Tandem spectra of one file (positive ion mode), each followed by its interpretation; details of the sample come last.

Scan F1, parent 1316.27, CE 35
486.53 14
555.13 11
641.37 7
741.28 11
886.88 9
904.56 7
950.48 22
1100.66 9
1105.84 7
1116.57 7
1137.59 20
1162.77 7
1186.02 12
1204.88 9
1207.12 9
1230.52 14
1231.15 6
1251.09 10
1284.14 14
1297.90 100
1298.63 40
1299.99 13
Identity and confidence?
Reads as multiply charged ion. Another ion of the same compound would help confirm this. The spectrum may be mixed. It comes off at 47.2 min.

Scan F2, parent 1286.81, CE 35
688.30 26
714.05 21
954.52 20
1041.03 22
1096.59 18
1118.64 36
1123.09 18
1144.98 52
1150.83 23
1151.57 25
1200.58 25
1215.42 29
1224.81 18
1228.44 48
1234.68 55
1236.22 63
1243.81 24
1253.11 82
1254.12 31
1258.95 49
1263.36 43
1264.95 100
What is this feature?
Reads as multiply charged ion. Another ion of the same compound would help confirm this. It comes off at 48.2 min.

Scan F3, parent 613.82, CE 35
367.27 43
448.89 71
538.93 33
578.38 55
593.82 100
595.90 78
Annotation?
Reads as inorganic or metal-containing ion. It comes off at 64.7 min.

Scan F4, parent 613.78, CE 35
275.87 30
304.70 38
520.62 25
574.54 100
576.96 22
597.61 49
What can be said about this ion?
Reads as inorganic or metal-containing ion. The spectrum may be mixed. It comes off at 64.8 min.

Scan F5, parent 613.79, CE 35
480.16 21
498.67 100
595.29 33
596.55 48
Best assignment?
Reads as inorganic or metal-containing ion. It comes off at 67.2 min.

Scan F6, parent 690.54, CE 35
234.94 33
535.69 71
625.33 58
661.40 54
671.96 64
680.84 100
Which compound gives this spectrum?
Reads as inorganic or metal-containing ion. It comes off at 69.9 min.

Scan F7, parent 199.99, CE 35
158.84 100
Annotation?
Reads as inorganic or metal-containing ion. It comes off at 70.5 min.

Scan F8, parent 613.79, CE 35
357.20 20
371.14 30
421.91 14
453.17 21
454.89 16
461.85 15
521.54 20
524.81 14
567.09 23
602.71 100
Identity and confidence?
Reads as inorganic or metal-containing ion. The spectrum may be mixed. It comes off at 70.5 min.

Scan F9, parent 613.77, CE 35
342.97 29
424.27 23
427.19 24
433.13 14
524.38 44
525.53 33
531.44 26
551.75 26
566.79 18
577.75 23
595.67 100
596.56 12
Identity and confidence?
Reads as inorganic or metal-containing ion. The spectrum may be mixed. It comes off at 71.5 min.

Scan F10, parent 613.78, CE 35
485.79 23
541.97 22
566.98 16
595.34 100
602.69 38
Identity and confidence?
Reads as inorganic or metal-containing ion. The spectrum may be mixed. It comes off at 71.5 min.

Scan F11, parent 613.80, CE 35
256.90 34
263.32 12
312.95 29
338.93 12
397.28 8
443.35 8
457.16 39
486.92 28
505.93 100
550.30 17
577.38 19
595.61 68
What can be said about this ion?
Reads as inorganic or metal-containing ion. It comes off at 75.2 min.

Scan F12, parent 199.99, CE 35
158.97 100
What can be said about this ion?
Reads as inorganic or metal-containing ion. It comes off at 75.7 min.

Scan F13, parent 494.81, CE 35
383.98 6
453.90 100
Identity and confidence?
Reads as inorganic or metal-containing ion. It comes off at 75.9 min.

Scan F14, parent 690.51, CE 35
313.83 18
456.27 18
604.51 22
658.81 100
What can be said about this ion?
Reads as inorganic or metal-containing ion. The spectrum may be mixed. It comes off at 81.0 min.

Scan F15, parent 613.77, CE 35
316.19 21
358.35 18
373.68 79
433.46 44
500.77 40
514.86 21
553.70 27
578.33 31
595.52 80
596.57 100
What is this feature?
Reads as inorganic or metal-containing ion. The spectrum may be mixed. It comes off at 82.4 min.

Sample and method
Listed for the study as a whole: food metagenome, blank sample
Instrument: LTQ-FT (Thermo Fisher Scientific)
Sample: organism: food metagenome; food: Liquid milk
Data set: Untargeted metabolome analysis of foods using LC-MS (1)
